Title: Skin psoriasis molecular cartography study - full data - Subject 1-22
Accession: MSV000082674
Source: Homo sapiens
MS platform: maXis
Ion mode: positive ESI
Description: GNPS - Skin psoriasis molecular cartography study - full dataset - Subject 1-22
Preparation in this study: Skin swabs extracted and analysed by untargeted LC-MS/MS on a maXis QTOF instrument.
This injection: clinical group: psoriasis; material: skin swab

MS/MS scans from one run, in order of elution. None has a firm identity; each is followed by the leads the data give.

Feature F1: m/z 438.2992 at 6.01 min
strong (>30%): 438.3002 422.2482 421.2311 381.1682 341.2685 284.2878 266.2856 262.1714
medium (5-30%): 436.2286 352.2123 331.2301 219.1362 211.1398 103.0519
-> Best ion formula, uncertain: C21H45NO6P+. A better scan would help confirm this.

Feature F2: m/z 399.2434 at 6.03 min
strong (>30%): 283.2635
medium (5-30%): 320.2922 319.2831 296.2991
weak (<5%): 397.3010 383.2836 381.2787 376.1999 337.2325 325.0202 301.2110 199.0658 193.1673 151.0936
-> Best ion formula, uncertain: C18H39O7S+. This ion alone may not settle the call. Some main peaks are unassigned, so the spectrum may be mixed.

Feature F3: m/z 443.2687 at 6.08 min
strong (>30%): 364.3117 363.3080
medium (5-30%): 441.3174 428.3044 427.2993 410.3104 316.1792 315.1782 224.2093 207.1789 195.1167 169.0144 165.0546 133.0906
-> Tentatively CCCCCCCCCCCCOCCOCCOCCOCCOS(=O)(=O)O or a related isomer (C20H42O8S, [M+H]+). A better scan would help confirm this. Confidence 0.59.
Possible structures for C20H42O8S [M+H]+ (probability): CCCCCCCCCCCCOCCOCCOCCOCCOS(=O)(=O)O (0.59) | none of these (0.41)
Fragment ions: 165.0546: C9H9O3+ | 195.1167: C15H15+ | 363.3080: C20H43O5+ (loss of SO3)

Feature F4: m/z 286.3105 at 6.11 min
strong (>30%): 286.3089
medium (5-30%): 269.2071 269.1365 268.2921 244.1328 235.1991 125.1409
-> Best ion formula, uncertain: C18H40NO+. A better scan would help confirm this.

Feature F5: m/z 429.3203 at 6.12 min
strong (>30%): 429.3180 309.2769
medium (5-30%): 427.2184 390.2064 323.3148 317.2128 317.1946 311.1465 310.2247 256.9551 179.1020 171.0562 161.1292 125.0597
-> Best ion formula, uncertain: C22H46NaO6+. This ion alone may not settle the call. Confidence 0.67.
Fragment ions: 125.0597: C7H9O2+ | 317.1946: C14H30NaO6+ (loss of C8H16) | 429.3180: C22H46NaO6+ precursor

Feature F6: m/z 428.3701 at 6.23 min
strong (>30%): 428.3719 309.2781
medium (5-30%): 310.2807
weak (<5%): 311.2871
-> Tentatively CCCCCCCCC=CCCCCCCCC(=O)OCC[N+](C)(CCO)CCO or a related isomer (C25H50NO4, [M]+). Confidence 0.59.
Possible structures for C25H50NO4 [M]+ (probability): CCCCCCCCC=CCCCCCCCC(=O)OCC[N+](C)(CCO)CCO (0.59) | none of these (0.41)
Fragment ions: 309.2781: C20H37O2+ (loss of C5H13NO2) | 428.3719: C25H50NO4+ precursor

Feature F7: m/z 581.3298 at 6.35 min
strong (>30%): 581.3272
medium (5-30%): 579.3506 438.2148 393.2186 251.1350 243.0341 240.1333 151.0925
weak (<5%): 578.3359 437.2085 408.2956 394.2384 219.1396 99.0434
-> Best ion formula, uncertain: C29H50NaO10+. This ion alone may not settle the call.

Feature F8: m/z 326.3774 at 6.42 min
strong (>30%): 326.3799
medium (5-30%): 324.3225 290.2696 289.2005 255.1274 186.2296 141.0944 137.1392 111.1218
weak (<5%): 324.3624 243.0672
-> Best ion formula, uncertain: C22H48N+. A better scan would help confirm this.

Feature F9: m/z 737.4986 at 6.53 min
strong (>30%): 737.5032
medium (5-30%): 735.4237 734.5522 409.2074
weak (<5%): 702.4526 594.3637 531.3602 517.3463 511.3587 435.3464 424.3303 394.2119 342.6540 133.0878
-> Best ion formula, uncertain: C36H74NaO13+. This ion alone may not settle the call.

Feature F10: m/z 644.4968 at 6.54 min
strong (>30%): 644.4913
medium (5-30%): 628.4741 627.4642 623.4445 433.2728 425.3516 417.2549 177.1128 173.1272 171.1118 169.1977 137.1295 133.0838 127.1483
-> Best ion formula, uncertain: C32H70NO11+. A better scan would help confirm this.

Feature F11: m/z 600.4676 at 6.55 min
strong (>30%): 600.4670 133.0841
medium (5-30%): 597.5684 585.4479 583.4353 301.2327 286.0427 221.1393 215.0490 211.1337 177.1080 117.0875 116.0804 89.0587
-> Composition C30H66NO10+; not identified further. A better scan would help confirm this.

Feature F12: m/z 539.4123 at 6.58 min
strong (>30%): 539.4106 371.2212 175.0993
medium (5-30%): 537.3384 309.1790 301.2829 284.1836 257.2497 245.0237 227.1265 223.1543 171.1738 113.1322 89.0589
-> Best ion formula, uncertain: C28H59O9+. A better scan would help confirm this.

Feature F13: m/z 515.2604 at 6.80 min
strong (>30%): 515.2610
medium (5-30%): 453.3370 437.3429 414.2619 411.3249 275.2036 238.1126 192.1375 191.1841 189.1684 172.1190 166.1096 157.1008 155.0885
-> Small ions: 157.1008 C12H13+.

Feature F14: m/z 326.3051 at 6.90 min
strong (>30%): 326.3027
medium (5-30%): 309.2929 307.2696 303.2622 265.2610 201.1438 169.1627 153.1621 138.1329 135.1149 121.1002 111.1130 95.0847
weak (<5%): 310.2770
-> Composition C20H40NO2+; not identified further.

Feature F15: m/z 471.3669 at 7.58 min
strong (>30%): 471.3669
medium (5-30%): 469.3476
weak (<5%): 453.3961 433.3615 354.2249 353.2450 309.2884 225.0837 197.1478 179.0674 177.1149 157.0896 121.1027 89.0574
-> Composition C27H51O6+; not identified further. A better scan would help confirm this.

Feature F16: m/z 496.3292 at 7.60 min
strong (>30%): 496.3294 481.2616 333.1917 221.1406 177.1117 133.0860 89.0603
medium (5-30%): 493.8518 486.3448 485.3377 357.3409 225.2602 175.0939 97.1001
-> Small ions: 97.1001 C7H13+, 89.0603 C4H9O2+.

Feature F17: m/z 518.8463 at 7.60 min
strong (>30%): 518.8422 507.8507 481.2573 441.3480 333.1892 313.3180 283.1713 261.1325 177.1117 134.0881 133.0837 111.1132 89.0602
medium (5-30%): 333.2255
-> Small ions: 89.0602 C4H9O2+.

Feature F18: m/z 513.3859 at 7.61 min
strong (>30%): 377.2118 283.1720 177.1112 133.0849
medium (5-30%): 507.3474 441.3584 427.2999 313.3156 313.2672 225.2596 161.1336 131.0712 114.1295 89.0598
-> Small ions: 161.1336 C12H17+, 89.0598 C4H9O2+.

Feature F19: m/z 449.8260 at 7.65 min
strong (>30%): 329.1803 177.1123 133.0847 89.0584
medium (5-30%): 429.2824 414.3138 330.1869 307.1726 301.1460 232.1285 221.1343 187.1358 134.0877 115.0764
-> Small ions: 115.0764 C6H11O2+, 89.0584 C4H9O2+.

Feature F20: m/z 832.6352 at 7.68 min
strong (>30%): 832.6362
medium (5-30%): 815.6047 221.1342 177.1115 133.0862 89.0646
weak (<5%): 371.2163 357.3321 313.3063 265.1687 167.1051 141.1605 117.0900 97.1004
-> Best ion formula, uncertain: C42H90NO14+. A better scan would help confirm this.

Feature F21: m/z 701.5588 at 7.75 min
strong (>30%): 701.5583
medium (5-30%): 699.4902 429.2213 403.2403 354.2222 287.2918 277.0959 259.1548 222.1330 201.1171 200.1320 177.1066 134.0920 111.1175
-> Best ion formula, uncertain: C36H78NO11+. What was isolated is the M+1 isotope of that ion.

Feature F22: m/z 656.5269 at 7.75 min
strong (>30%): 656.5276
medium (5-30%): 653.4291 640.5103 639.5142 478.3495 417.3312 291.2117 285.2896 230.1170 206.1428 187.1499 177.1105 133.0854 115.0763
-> Best ion formula, uncertain: C34H74NO10+. A better scan would help confirm this.

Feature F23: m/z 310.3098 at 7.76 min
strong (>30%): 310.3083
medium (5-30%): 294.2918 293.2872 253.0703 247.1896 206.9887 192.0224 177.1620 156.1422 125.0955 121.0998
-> Best ion formula, uncertain: C20H40NO+.

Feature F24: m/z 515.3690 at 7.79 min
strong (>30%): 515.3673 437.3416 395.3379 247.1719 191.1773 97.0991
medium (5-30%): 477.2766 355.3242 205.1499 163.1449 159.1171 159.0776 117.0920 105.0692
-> Small ions: 159.1171 C12H15+, 117.0920 C6H13O2+.

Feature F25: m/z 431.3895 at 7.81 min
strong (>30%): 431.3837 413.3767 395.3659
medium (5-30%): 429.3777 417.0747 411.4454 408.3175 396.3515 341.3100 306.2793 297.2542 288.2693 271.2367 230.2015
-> Best ion formula, uncertain: C29H51O2+. Some main peaks are unassigned, so the spectrum may be mixed.

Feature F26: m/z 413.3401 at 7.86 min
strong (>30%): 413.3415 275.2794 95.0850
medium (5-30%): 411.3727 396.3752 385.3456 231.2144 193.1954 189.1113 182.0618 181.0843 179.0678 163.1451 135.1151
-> Best ion formula, uncertain: C28H45O2+. A better scan would help confirm this. Some main peaks are unassigned, so the spectrum may be mixed.

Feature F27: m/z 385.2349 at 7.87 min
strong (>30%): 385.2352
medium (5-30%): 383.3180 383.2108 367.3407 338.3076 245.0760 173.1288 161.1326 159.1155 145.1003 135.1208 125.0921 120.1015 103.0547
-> Best ion formula, uncertain: C22H34NaO4+.

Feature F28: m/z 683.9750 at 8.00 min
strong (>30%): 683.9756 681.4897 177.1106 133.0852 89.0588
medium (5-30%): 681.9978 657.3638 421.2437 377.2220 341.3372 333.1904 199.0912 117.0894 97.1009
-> Small ions: 97.1009 C7H13+, 89.0588 C4H9O2+.

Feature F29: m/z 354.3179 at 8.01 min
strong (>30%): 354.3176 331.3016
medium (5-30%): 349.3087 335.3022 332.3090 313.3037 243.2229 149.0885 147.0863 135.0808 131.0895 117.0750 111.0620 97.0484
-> Not annotated.
